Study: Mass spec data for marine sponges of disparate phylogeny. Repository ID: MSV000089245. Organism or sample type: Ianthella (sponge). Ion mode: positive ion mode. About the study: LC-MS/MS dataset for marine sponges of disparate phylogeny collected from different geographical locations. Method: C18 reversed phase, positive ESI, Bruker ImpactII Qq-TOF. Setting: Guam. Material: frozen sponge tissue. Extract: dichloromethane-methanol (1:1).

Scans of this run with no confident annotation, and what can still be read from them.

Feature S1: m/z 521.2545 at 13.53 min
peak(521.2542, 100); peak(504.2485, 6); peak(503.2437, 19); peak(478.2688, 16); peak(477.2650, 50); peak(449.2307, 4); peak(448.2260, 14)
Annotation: Ion C32H33N4O3+, likely [M+H]+ of C32H32N4O3; structure open.
Fragment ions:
  m/z 521.2542 precursor
  m/z 503.2437 C32H31N4O2+ (loss of H2O)
  m/z 477.2650 C31H33N4O+ (loss of CO2)

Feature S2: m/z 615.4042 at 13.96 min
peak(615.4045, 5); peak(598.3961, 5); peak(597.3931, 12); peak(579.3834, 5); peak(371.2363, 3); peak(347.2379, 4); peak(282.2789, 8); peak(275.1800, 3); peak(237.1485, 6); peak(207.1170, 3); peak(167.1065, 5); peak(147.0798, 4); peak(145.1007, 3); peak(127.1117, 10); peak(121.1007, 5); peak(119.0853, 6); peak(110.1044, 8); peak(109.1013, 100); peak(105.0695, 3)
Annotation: Tentative composition C40H55O5+.
Candidates, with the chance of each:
  4-Hydroxymytiloxanthin, CC(C#CC1=C(C)C(O)C(O)CC1(C)C)=CC=CC(C)=CC=CC=C(C)C=CC=C(C)C(O)=CC(=O)C1(C)CC(O)CC1(C)C as [M+H]+: 0.10
  19'-Hydroxyfucoxanthinol, CC(C=CC=C(C=C=C1C(C)(C)CC(O)CC1(C)O)CO)=CC=CC=C(C)C=CC=C(C)C(=O)CC12OC1(C)CC(O)CC2(C)C as [M+H-H2O]+: 0.06
  not listed: 0.84
Fragment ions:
  m/z 615.4045 precursor
  m/z 597.3931 C40H53O4+ (loss of H2O)
  m/z 579.3834 C40H51O3+ (loss of 2 H2O)
  m/z 237.1485 C14H21O3+
  m/z 167.1065 C10H15O2+
  m/z 127.1117 C8H15O+
  m/z 121.1007 C9H13+
  m/z 119.0853 C9H11+
  m/z 109.1013 C8H13+

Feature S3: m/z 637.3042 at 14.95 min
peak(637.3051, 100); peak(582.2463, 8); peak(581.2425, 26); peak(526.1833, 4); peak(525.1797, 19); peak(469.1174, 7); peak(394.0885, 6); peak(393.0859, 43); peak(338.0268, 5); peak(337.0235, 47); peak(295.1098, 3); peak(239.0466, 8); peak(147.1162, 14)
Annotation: Tentative composition C33H51O8P2+.
Fragment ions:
  m/z 637.3051 precursor
  m/z 581.2425 C29H43O8P2+ (loss of C4H8)
  m/z 525.1797 C25H35O8P2+
  m/z 469.1174 C21H27O8P2+
  m/z 393.0859 C15H23O8P2+
  m/z 337.0235 C11H15O8P2+
  m/z 295.1098 C15H20O4P+
  m/z 239.0466 C11H12O4P+
  m/z 147.1162 C11H15+
